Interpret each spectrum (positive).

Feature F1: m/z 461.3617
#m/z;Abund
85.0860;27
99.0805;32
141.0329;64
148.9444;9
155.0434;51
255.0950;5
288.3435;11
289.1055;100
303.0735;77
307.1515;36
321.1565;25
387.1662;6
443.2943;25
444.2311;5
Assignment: Tentative composition C29H49O4+. Some main peaks are unassigned, so the spectrum may be mixed. Retention time: 5048 s.

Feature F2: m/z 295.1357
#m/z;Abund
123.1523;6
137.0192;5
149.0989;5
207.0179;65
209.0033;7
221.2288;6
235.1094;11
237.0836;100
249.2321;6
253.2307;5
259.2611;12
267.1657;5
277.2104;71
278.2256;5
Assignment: Likely siloxane background ion. This scan alone may not settle the call. (p = 0.93). Retention time: 5050 s.

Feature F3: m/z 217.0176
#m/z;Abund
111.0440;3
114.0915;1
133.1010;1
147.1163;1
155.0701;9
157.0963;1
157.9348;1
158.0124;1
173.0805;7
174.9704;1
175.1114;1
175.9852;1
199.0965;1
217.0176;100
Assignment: Neutral losses: C3H6 to 174.9704. By mass alone: 111.0440 C6H7O2+. Retention time: 5050 s.

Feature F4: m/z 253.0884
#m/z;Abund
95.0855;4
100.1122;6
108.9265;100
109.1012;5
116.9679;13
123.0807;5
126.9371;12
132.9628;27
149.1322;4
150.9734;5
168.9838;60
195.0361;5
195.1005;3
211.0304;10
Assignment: By mass alone: 109.1012 C8H13+. Retention time: 5060 s.

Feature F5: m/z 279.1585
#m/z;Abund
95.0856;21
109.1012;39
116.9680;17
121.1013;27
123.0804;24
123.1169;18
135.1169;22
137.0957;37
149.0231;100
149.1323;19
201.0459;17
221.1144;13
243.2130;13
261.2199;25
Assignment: Likely formula C16H22O4 ([M+H]+, ion C16H23O4+). (p = 0.86). Retention time: 5068 s.
Annotated peaks: 95.0856: C7H11+; 109.1012: C8H13+; 121.1013: C9H13+; 123.0804: C8H11O+; 123.1169: C9H15+; 135.1169: C10H15+; 137.0957: C9H13O+; 149.0231: C8H5O3+; 149.1323: C11H17+
Possible structures for C16H22O4 [M+H]+ (probability): Dibutyl phthalate, CCCCOC(=O)c1ccccc1C(=O)OCCCC 30%; Diisobutyl phthalate, CC(C)COC(=O)c1ccccc1C(=O)OCC(C)C 7%; MEHP, CCCCC(CC)COC(=O)c1ccccc1C(=O)O 6%; Octyl hydrogen phthalate, CCCCCCCCOC(=O)c1ccccc1C(=O)O 4%; something else 53%

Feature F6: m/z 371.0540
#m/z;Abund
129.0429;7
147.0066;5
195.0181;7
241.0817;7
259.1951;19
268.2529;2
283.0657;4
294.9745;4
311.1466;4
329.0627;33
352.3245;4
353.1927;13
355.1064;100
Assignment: Likely metal adduct ion. This scan alone may not settle the call. (p = 0.73). Retention time: 5083 s.

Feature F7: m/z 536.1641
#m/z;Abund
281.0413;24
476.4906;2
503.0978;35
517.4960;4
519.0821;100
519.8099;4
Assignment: Likely siloxane background ion. This scan alone may not settle the call. (p = 0.93). Retention time: 5087 s.

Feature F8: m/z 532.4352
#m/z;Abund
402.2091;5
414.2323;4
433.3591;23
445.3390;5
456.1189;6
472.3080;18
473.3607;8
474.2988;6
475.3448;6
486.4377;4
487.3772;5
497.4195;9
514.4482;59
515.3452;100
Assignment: Tentative composition C33H58NO4+. This scan alone may not settle the call. Some main peaks are unassigned, so the spectrum may be mixed. Retention time: 5091 s.

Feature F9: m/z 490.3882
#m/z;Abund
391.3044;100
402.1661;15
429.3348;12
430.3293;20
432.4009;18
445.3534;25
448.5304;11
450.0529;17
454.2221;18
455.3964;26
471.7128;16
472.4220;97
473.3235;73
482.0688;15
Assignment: Tentative composition C30H52NO4+. Retention time: 5092 s.

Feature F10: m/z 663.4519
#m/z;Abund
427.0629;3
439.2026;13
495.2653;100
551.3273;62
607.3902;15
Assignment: [M+H]+ of C42H63O4P, probably Tris(2,4-di-tert-butylphenyl)phosphate, CC(C)(C)c1ccc(OP(=O)(Oc2ccc(C(C)(C)C)cc2C(C)(C)C)Oc2ccc(C(C)(C)C)cc2C(C)(C)C)c(C(C)(C)C)c1. (p = 0.80). Retention time: 5095 s.
Annotated peaks: 439.2026: C26H32O4P+; 495.2653: C30H40O4P+; 551.3273: C34H48O4P+; 607.3902: C38H56O4P+
Possible structures for C42H63O4P [M+H]+ (probability): Tris(2,4-di-tert-butylphenyl)phosphate, CC(C)(C)c1ccc(OP(=O)(Oc2ccc(C(C)(C)C)cc2C(C)(C)C)Oc2ccc(C(C)(C)C)cc2C(C)(C)C)c(C(C)(C)C)c1 80%; tris(3,5-ditert-butylphenyl) phosphate, CC(C)(C)c1cc(OP(=O)(Oc2cc(C(C)(C)C)cc(C(C)(C)C)c2)Oc2cc(C(C)(C)C)cc(C(C)(C)C)c2)cc(C(C)(C)C)c1 4%; something else 16%

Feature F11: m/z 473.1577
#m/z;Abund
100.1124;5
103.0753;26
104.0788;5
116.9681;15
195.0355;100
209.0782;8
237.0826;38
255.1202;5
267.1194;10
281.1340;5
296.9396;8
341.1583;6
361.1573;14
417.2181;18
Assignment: By mass alone: 103.0753 C5H11O2+, 100.1124 C6H14N+. Retention time: 5096 s.

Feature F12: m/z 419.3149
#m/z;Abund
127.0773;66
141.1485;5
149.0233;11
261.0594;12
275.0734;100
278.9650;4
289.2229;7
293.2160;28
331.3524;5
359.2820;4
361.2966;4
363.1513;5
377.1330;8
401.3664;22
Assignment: Tentative composition C26H43O4+. This scan alone may not settle the call. Some main peaks are unassigned, so the spectrum may be mixed. Retention time: 5099 s.

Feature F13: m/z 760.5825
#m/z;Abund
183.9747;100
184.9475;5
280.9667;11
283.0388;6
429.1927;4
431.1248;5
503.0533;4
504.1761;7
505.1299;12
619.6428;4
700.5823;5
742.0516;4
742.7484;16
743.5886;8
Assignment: Ion formula C42H83NO8P+; adduct and structure open. This scan alone may not settle the call. Some main peaks are unassigned, so the spectrum may be mixed. Retention time: 5103 s.

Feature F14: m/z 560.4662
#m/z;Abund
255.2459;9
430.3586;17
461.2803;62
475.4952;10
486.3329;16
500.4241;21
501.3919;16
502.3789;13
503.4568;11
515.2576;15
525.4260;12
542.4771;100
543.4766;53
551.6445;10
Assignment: Tentative composition C35H62NO4+. This scan alone may not settle the call. Some main peaks are unassigned, so the spectrum may be mixed. Retention time: 5104 s.

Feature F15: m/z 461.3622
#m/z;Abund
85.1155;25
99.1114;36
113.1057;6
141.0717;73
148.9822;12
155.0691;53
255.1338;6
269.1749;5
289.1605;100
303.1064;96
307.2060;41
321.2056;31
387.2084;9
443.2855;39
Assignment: Ion formula C29H49O4+; adduct and structure open. This scan alone may not settle the call. Some main peaks are unassigned, so the spectrum may be mixed. Retention time: 5110 s.

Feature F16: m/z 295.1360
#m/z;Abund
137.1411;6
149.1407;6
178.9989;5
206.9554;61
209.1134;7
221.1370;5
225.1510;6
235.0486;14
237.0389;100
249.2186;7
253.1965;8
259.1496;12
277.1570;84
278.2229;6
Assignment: Likely siloxane background ion. This scan alone may not settle the call. (p = 0.93). Retention time: 5112 s.

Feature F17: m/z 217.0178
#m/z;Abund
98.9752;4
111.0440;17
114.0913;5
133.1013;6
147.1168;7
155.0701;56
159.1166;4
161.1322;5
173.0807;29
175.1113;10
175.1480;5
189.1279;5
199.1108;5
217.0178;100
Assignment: By mass alone: 111.0440 C6H7O2+. Retention time: 5113 s.

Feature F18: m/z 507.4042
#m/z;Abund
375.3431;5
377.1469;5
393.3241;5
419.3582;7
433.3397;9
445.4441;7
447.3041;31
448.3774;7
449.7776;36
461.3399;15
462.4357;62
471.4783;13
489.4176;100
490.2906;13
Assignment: Tentative composition C31H55O5+. This scan alone may not settle the call. Some main peaks are unassigned, so the spectrum may be mixed. Retention time: 5131 s.

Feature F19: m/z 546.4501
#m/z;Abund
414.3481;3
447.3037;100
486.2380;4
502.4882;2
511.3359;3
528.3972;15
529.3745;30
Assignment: Tentative composition C34H60NO4+. This scan alone may not settle the call. Some main peaks are unassigned, so the spectrum may be mixed. Retention time: 5135 s.

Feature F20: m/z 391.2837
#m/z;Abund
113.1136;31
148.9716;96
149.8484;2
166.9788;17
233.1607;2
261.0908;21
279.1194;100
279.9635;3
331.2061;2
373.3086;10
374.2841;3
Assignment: Tentative composition C24H39O4+. This scan alone may not settle the call. Some main peaks are unassigned, so the spectrum may be mixed. Retention time: 5136 s.

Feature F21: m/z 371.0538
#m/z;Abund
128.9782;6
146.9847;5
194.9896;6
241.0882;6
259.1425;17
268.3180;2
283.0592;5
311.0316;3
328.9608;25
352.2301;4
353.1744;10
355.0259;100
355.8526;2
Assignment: Likely metal adduct ion. This scan alone may not settle the call. (p = 0.76). Retention time: 5144 s.

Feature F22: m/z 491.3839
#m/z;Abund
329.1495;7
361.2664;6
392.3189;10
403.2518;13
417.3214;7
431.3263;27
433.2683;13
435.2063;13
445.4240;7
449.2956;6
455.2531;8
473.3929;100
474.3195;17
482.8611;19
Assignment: Tentative composition C29H51N2O4+. This scan alone may not settle the call. Some main peaks are unassigned, so the spectrum may be mixed. Retention time: 5149 s.

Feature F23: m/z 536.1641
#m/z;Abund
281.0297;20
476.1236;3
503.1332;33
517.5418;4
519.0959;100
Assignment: Likely siloxane background ion. This scan alone may not settle the call. (p = 0.93). Retention time: 5150 s.

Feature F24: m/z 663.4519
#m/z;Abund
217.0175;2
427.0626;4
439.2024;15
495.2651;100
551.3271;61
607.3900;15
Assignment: [M+H]+ of C42H63O4P, probably Tris(2,4-di-tert-butylphenyl)phosphate, CC(C)(C)c1ccc(OP(=O)(Oc2ccc(C(C)(C)C)cc2C(C)(C)C)Oc2ccc(C(C)(C)C)cc2C(C)(C)C)c(C(C)(C)C)c1. (p = 0.80). Retention time: 5157 s.
Annotated peaks: 439.2024: C26H32O4P+; 495.2651: C30H40O4P+; 551.3271: C34H48O4P+; 607.3900: C38H56O4P+
Possible structures for C42H63O4P [M+H]+ (probability): Tris(2,4-di-tert-butylphenyl)phosphate, CC(C)(C)c1ccc(OP(=O)(Oc2ccc(C(C)(C)C)cc2C(C)(C)C)Oc2ccc(C(C)(C)C)cc2C(C)(C)C)c(C(C)(C)C)c1 80%; tris(3,5-ditert-butylphenyl) phosphate, CC(C)(C)c1cc(OP(=O)(Oc2cc(C(C)(C)C)cc(C(C)(C)C)c2)Oc2cc(C(C)(C)C)cc(C(C)(C)C)c2)cc(C(C)(C)C)c1 4%; something else 16%

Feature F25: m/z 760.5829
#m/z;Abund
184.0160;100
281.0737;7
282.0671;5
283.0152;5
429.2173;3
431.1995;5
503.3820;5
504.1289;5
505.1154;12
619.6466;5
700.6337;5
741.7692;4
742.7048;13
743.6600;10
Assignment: Likely the lipid PC 34:1 (C42H82NO8P, [M+H]+). (p = 0.76). Retention time: 5164 s.
Annotated peaks: 184.0160: C7H7NO3P+

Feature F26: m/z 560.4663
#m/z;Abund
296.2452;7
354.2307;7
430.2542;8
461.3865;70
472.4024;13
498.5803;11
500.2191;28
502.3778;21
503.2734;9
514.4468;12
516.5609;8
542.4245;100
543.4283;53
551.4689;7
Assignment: Tentative composition C35H62NO4+. This scan alone may not settle the call. Retention time: 5165 s.

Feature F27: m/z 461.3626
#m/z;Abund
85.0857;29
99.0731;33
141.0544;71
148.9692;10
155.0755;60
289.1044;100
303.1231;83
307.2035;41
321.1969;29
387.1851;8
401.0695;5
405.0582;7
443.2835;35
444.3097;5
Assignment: Tentative composition C29H49O4+. This scan alone may not settle the call. Some main peaks are unassigned, so the spectrum may be mixed. Retention time: 5171 s.

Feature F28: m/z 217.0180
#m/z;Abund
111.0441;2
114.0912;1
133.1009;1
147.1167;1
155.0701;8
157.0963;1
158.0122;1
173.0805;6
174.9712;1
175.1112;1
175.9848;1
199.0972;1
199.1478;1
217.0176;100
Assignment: Neutral losses: C3H6 to 174.9712. By mass alone: 111.0441 C6H7O2+. Retention time: 5173 s.

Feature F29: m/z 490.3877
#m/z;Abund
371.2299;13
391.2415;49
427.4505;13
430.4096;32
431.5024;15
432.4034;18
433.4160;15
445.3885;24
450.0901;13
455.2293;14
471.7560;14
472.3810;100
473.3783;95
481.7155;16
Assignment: Tentative composition C30H52NO4+. Retention time: 5194 s.

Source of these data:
Source: Mus musculus
MS platform: LTQ Orbitrap Velos Pro
Material: lung
Time: 7 days
Method: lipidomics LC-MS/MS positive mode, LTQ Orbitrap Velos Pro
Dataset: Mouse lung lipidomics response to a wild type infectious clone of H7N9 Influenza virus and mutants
Keywords: omics, lipidomics, H7N9
